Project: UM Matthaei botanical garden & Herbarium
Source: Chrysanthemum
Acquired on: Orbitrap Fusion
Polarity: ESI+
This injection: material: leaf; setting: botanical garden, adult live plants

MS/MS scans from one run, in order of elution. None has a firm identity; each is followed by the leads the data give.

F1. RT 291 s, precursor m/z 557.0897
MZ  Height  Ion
309.0367  1000  C15H10NaO6+
557.0897  485  C24H22NaO14+ (precursor)
471.0897  271  C21H20NaO11+ loss of C3H2O3
163.0389  175  C9H7O3+
513.1008  143  C23H22NaO12+ loss of CO2
539.0813  65  C24H20NaO13+ loss of H2O
164.0423  25
Annotation: [M+Na]+ of C24H22O14; probably Luteolin 7-O-(6''-malonylglucoside), O=C(O)CC(=O)OCC1OC(Oc2cc(O)c3c(=O)cc(-c4ccc(O)c(O)c4)oc3c2)C(O)C(O)C1O or a near isomer. (p = 0.84).
Ranked candidates for C24H22O14 [M+Na]+: 19% Luteolin 7-O-(6''-malonylglucoside), O=C(O)CC(=O)OCC1OC(Oc2cc(O)c3c(=O)cc(-c4ccc(O)c(O)c4)oc3c2)C(O)C(O)C1O; 81% other

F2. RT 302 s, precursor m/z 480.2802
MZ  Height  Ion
304.0896  1000
105.0186  407  C3H5O4+
303.0861  402
197.1898  370  C13H25O+
179.1794  363  C13H23+
127.0390  269  C6H7O3+
231.0497  222  C9H11O7+
85.0290  193  C4H5O2+
145.0495  176  C6H9O4+
123.1169  147  C9H15+
249.0598  138
109.1015  115  C8H13+
137.1327  78  C10H17+
95.0860  72  C7H11+
Annotation: Best ion formula, uncertain: C22H42NO10+. (p = 0.78)

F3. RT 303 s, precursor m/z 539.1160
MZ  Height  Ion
539.1171  1000  C25H24NaO12+ (precursor)
377.0851  911  C16H18NaO9+
359.0736  189  C16H16NaO8+
163.0391  185  C9H7O3+
334.8652  111
185.0213  100  C9H6NaO3+
495.2200  84
334.8318  82
341.0577  78
197.0417  77
161.0686  73
516.7789  64
137.0587  62  C6H10NaO2+
472.5429  59
Annotation: [M+Na]+ of C25H24O12; probably Isochlorogenic acid A, O=C(C=Cc1ccc(O)c(O)c1)OC1CC(O)(C(=O)O)CC(OC(=O)C=Cc2ccc(O)c(O)c2)C1O or a near isomer. (p = 0.87).
Ranked candidates for C25H24O12 [M+Na]+: 22% Cynarin, O=C(C=Cc1ccc(O)c(O)c1)OC1CC(OC(=O)C=Cc2ccc(O)c(O)c2)(C(=O)O)CC(O)C1O; 20% Isochlorogenic acid A, O=C(C=Cc1ccc(O)c(O)c1)OC1CC(O)(C(=O)O)CC(OC(=O)C=Cc2ccc(O)c(O)c2)C1O; 9% 3,4-di-O-caffeoylquinic acid, O=C(C=Cc1ccc(O)c(O)c1)OC1CC(O)(C(=O)O)CC(O)C1OC(=O)C=Cc1ccc(O)c(O)c1; 8% 1,4-Dicaffeoylquinic acid, O=C(C=Cc1ccc(O)c(O)c1)OC1C(O)CC(OC(=O)C=Cc2ccc(O)c(O)c2)(C(=O)O)CC1O; 41% other

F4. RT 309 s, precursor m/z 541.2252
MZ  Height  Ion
293.0419  1000
455.0946  416
541.2261  399  C24H38NaO12+ (precursor)
497.1055  236
289.0527  189  C9H14NaO9+
425.1420  186  C18H26NaO10+
287.0373  168  C9H12NaO9+
523.0854  92
271.0417  78
243.0468  54
509.2006  38
141.0527  38
227.0524  24
497.2347  23
Annotation: C24H38NaO12+; most likely C24H38O12 as [M+Na]+. No structure assigned. This scan alone may not settle the call. (p = 0.92)

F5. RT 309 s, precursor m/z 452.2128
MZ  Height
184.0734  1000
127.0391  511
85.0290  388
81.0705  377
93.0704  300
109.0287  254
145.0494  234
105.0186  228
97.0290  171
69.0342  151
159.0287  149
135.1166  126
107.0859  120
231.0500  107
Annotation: Low-mass fragments fit 135.1166 C10H15+, 107.0859 C8H11+, 105.0186 C3H5O4+, 97.0290 C5H5O2+, 93.0704 C7H9+, 85.0290 C4H5O2+, 81.0705 C6H9+, 69.0342 C4H5O+. No confident formula. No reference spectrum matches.

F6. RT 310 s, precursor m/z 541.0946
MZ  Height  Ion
293.0419  1000  C15H10NaO5+
541.0956  427  C24H22NaO13+ (precursor)
455.0950  288  C21H20NaO10+ loss of C3H2O3
497.1057  123  C23H22NaO11+ loss of CO2
523.0839  60
289.0530  54  C9H14NaO9+
425.1417  43
287.0380  39
271.0403  29
Annotation: [M+Na]+ of C24H22O13; probably O=C(O)CC(=O)OCC1OC(Oc2cc(O)c3c(=O)cc(-c4ccc(O)cc4)oc3c2)C(O)C(O)C1O or a near isomer. (p = 0.83).
Ranked candidates for C24H22O13 [M+Na]+: 16% O=C(O)CC(=O)OCC1OC(Oc2cc(O)c3c(=O)cc(-c4ccc(O)cc4)oc3c2)C(O)C(O)C1O; 6% Malonylgenistin, O=C(O)CC(=O)OCC1OC(Oc2cc(O)c3c(=O)c(-c4ccc(O)cc4)coc3c2)C(O)C(O)C1O; 78% other

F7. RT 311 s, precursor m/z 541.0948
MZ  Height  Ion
293.0419  1000  C15H10NaO5+
541.0955  444  C24H22NaO13+ (precursor)
455.0948  278  C21H20NaO10+ loss of C3H2O3
497.1056  131  C23H22NaO11+ loss of CO2
523.0845  67  C24H20NaO12+ loss of H2O
289.0524  31
287.0382  28
Annotation: [M+Na]+ of C24H22O13; probably O=C(O)CC(=O)OCC1OC(Oc2cc(O)c3c(=O)cc(-c4ccc(O)cc4)oc3c2)C(O)C(O)C1O or a near isomer. (p = 0.83).
Ranked candidates for C24H22O13 [M+Na]+: 16% O=C(O)CC(=O)OCC1OC(Oc2cc(O)c3c(=O)cc(-c4ccc(O)cc4)oc3c2)C(O)C(O)C1O; 6% Malonylgenistin, O=C(O)CC(=O)OCC1OC(Oc2cc(O)c3c(=O)c(-c4ccc(O)cc4)coc3c2)C(O)C(O)C1O; 78% other

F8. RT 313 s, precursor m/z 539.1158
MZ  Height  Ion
539.1163  1000  C25H24NaO12+ (precursor)
377.0844  421  C16H18NaO9+
287.0364  184
359.0719  143
163.0389  73  C9H7O3+
363.0970  66
495.2190  47
334.9086  45
521.1042  40
362.0948  40
203.0326  36  C9H8NaO4+
272.8921  33
107.9668  28
Annotation: [M+Na]+ of C25H24O12; probably Isochlorogenic acid A, O=C(C=Cc1ccc(O)c(O)c1)OC1CC(O)(C(=O)O)CC(OC(=O)C=Cc2ccc(O)c(O)c2)C1O or a near isomer. (p = 0.87).
Ranked candidates for C25H24O12 [M+Na]+: 22% Cynarin, O=C(C=Cc1ccc(O)c(O)c1)OC1CC(OC(=O)C=Cc2ccc(O)c(O)c2)(C(=O)O)CC(O)C1O; 20% Isochlorogenic acid A, O=C(C=Cc1ccc(O)c(O)c1)OC1CC(O)(C(=O)O)CC(OC(=O)C=Cc2ccc(O)c(O)c2)C1O; 9% 3,4-di-O-caffeoylquinic acid, O=C(C=Cc1ccc(O)c(O)c1)OC1CC(O)(C(=O)O)CC(O)C1OC(=O)C=Cc1ccc(O)c(O)c1; 8% 1,4-Dicaffeoylquinic acid, O=C(C=Cc1ccc(O)c(O)c1)OC1C(O)CC(OC(=O)C=Cc2ccc(O)c(O)c2)(C(=O)O)CC1O; 41% other

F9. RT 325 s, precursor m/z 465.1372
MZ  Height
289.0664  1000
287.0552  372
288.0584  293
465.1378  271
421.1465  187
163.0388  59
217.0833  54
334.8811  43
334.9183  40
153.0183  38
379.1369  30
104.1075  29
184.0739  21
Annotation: Composition C20H26NaO11+; not identified further. This scan alone may not settle the call.

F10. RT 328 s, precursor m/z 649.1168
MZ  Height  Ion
361.0529  1000  C15H14NaO9+
119.0106  666  C5H4NaO2+
311.0535  195  C15H12NaO6+
409.0926  137
427.1021  106
203.0330  95  C9H8NaO4+
195.8737  79
290.1620  67
374.1490  64
73.9013  54
Annotation: C30H26NaO15+; most likely C30H26O15 as [M+Na]+. No structure assigned. Another ion of the same compound would help confirm this. (p = 0.89)

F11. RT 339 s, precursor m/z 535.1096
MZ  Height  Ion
287.0551  1000  C15H11O6+
413.1418  318
535.1093  69  C24H23O14+ (precursor)
351.1410  45
473.1797  34
449.1066  26
329.0848  20
Annotation: Tentatively UNII-Y21Y84KXUM, O=C(O)CC(=O)OCC1OC(Oc2c(-c3ccc(O)cc3)oc3cc(O)cc(O)c3c2=O)C(O)C(O)C1O or a related isomer (C24H22O14, [M+H]+). This scan alone may not settle the call. (p = 0.62).
Ranked candidates for C24H22O14 [M+H]+: 62% UNII-Y21Y84KXUM, O=C(O)CC(=O)OCC1OC(Oc2c(-c3ccc(O)cc3)oc3cc(O)cc(O)c3c2=O)C(O)C(O)C1O; 38% other

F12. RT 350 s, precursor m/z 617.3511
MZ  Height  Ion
617.3508  1000  C29H54NaO12+ (precursor)
573.3607  399  C28H54NaO10+ loss of CO2
599.3393  260
555.3502  185  C28H52NaO9+ loss of CH2O3
581.3300  57
369.2977  47  C20H42NaO4+
513.3392  39  C26H50NaO8+
531.3497  33
351.2871  22  C20H40NaO3+
537.3390  19
573.2720  14
563.3129  12
198.0818  11
277.0707  11
Annotation: C29H54NaO12+; most likely C29H54O12 as [M+Na]+. No structure assigned. This scan alone may not settle the call. (p = 0.71)

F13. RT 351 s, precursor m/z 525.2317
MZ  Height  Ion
525.2299  1000  C24H38NaO11+ (precursor)
289.0530  513  C9H14NaO9+
287.0372  503  C9H12NaO9+
439.1946  343  C20H32NaO9+ loss of C4H6O2
481.2454  283
457.2104  218  C22H33O10+ loss of C2H5NaO
277.1764  194
499.2221  117
261.1821  102
345.2397  101  C20H34NaO3+
245.0634  78  C8H14NaO7+
243.0477  72  C8H12NaO7+
334.9172  62
319.1567  58  C18H23O5+
Annotation: Best ion formula, uncertain: C24H38NaO11+. This scan alone may not settle the call. (p = 0.68)

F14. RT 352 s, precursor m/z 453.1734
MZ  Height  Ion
453.1730  1000  C20H30NaO10+ (precursor)
409.1832  669  C19H30NaO8+ loss of CO2
367.1729  227  C17H28NaO7+ loss of C3H2O3
391.1726  151  C19H28NaO7+ loss of CH2O3
293.1358  62  C14H22NaO5+
323.1471  53  C15H24NaO6+
251.1257  24
365.1566  21
365.1945  16
425.1788  14
Annotation: Best ion formula, uncertain: C20H30NaO10+. This scan alone may not settle the call. (p = 0.58).
Ranked candidates for C20H30O10 [M+Na]+: 12% C=CC1C(OC2OC(CO)C(O)C(O)C2O)OC=C2C(=O)OC(OCCCC)CC21; 5% C=CC1C(OC2OC(CO)C(O)C(O)C2O)OC=C(C(=O)OCCCC)C1CC=O; 83% other

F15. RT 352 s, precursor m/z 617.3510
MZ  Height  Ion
617.3510  1000  C29H54NaO12+ (precursor)
573.3616  406  C28H54NaO10+ loss of CO2
599.3416  122  C29H52NaO11+ loss of H2O
369.2989  69  C20H42NaO4+
531.3497  62
555.3482  61
569.3304  22  C28H50NaO10+ loss of CH4O2
573.2724  21
581.3337  20
351.2908  19  C22H39O3+
415.3114  18
608.8511  17
372.7646  15
71.0067  15
Annotation: C29H54NaO12+; most likely C29H54O12 as [M+Na]+. No structure assigned. (p = 0.75)

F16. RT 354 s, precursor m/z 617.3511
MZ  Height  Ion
617.3506  1000  C29H54NaO12+ (precursor)
573.3608  356  C28H54NaO10+ loss of CO2
334.9110  174
531.3503  87  C26H52NaO9+ loss of C3H2O3
599.3394  64
354.0078  54
162.2060  46
145.0975  45
82.9240  38
Annotation: C29H54NaO12+; most likely C29H54O12 as [M+Na]+. No structure assigned. This scan alone may not settle the call. (p = 0.71)

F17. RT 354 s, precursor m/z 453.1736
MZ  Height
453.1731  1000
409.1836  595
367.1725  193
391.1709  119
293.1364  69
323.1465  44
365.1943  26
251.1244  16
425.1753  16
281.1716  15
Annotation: Tentative formulas, best first: C17H29N2O12+ 0.12. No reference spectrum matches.

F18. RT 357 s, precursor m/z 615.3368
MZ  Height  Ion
615.3361  1000  C29H52NaO12+ (precursor)
571.3450  410  C28H52NaO10+ loss of CO2
597.3244  285  C29H50NaO11+ loss of H2O
553.3370  194  C28H50NaO9+ loss of CH2O3
367.2822  51  C20H40NaO4+
511.3267  46
529.3378  41  C26H50NaO9+ loss of C3H2O3
349.2737  32
571.4313  24
145.0508  16
504.1963  14
523.3270  12
Annotation: C29H52NaO12+; most likely C29H52O12 as [M+Na]+. No structure assigned. (p = 0.87)

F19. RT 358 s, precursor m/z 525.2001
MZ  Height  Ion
457.2110  1000
439.1996  868  C26H28N2NaO3+ loss of C3H2O3
481.2076  435
499.2213  375
337.1677  105
173.0117  102
158.9968  66
379.1783  61  C24H24N2NaO+
289.0537  58
191.0227  50
319.1577  46
219.0176  44
201.0069  36
355.1769  33
Annotation: Best ion formula, uncertain: C29H30N2NaO6+. Another ion of the same compound would help confirm this. (p = 0.58)

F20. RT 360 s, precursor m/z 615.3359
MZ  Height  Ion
615.3356  1000  C29H52NaO12+ (precursor)
571.3459  458  C28H52NaO10+ loss of CO2
334.8434  116
367.2833  97  C20H40NaO4+
529.3297  72
82.9178  49
571.2131  48
334.9066  44
334.8056  40
367.1521  37
103.9548  31
223.9660  30
148.8564  26
Annotation: C29H52NaO12+; most likely C29H52O12 as [M+Na]+. No structure assigned. This scan alone may not settle the call. (p = 0.81)

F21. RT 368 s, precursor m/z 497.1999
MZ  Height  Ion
497.1998  1000  C22H34NaO11+ (precursor)
453.2094  458  C21H34NaO9+ loss of CO2
411.1983  236
271.0424  144  C9H12NaO8+
147.1165  103  C11H15+
425.0824  75
482.6648  74
321.3884  72
249.7669  69
370.0493  62
Annotation: C22H34NaO11+; most likely C22H34O11 as [M+Na]+. No structure assigned. This scan alone may not settle the call. (p = 0.88)

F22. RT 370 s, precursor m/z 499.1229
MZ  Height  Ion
163.0390  1000  C9H7O3+
499.1219  261  C23H24NaO11+ (precursor)
319.0816  222
455.1308  152  C22H24NaO9+ loss of CO2
334.9281  67
153.0186  55  C7H5O4+
334.9661  47
127.0390  39
145.0295  35
271.0423  32
140.9099  28
355.9544  26
166.0166  26
388.4106  24
Annotation: Best ion formula, uncertain: C23H24NaO11+. (p = 0.57)

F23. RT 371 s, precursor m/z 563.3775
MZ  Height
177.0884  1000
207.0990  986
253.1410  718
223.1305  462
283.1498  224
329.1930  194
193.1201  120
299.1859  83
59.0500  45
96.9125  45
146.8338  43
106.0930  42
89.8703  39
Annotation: Tentative formulas, best first: C27H56NaO10+ 0.27. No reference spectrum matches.

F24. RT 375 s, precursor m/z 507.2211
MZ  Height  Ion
507.2204  1000  C24H36NaO10+ (precursor)
287.0376  340  C9H12NaO9+
463.2296  253
289.0536  244  C9H14NaO9+
259.1671  77  C15H24NaO2+
243.1711  55
489.2116  47  C24H34NaO9+ loss of H2O
243.0472  45
241.1559  34
134.1574  22
181.2148  20
111.8459  19
Annotation: C24H36NaO10+; most likely C24H36O10 as [M+Na]+. No structure assigned. (p = 0.83)

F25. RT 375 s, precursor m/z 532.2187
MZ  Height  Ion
284.1645  1000  C18H22NO2+
167.0856  331  C13H11+
152.0622  322  C12H8+•
165.0699  206  C13H9+
57.0707  171  C4H9+
266.1545  133  C18H20NO+
127.0393  96  C6H7O3+
167.1302  83
166.0779  62
334.9242  49
168.1383  44  C10H18NO+
81.0342  40
193.0647  39
177.0882  38
Annotation: Best ion formula, uncertain: C27H34NO10+. (p = 0.55)

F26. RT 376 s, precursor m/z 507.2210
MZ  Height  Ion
507.2198  1000  C24H36NaO10+ (precursor)
287.0372  500  C9H12NaO9+
289.0528  491  C9H14NaO9+
463.2315  287  C23H36NaO8+ loss of CO2
259.1679  161  C15H24NaO2+
243.0471  93
243.1712  75
421.2229  41
241.1558  36
Annotation: C24H36NaO10+; most likely C24H36O10 as [M+Na]+. No structure assigned. (p = 0.84)

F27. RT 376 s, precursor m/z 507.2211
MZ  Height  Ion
507.2198  1000  C24H36NaO10+ (precursor)
289.0530  621  C9H14NaO9+
287.0378  481  C9H12NaO9+
463.2310  257  C23H36NaO8+ loss of CO2
259.1669  220  C15H24NaO2+
243.1721  92  C15H24NaO+
243.0471  76
245.0633  67  C8H14NaO7+
241.1564  54  C15H22NaO+
203.0526  44  C6H12NaO6+
350.0832  31
50.0148  22
Annotation: C24H36NaO10+; most likely C24H36O10 as [M+Na]+. No structure assigned. (p = 0.84)

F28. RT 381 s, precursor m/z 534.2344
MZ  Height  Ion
286.1800  1000  C18H24NO2+
141.0700  387  C11H9+
154.0778  298  C12H10+•
169.1014  229  C13H13+
57.0707  177  C4H9+
268.1693  156  C15H24O4+•
184.0732  143  C9H12O4+•
104.1071  118  C5H14NO+
167.0851  106
168.1383  86  C10H18NO+
212.1069  75  C14H14NO+
129.0700  72  C10H9+
127.0390  63  C6H7O3+
91.0548  57  C7H7+
Annotation: Best ion formula, uncertain: C27H36NO10+. (p = 0.51)

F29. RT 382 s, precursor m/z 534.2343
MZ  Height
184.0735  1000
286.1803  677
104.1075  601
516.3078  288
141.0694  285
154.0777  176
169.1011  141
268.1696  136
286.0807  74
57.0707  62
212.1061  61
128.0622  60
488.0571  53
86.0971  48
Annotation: Low-mass fragments fit 169.1011 C13H13+, 104.1075 C5H14NO+, 57.0707 C4H9+. No confident formula. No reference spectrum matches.
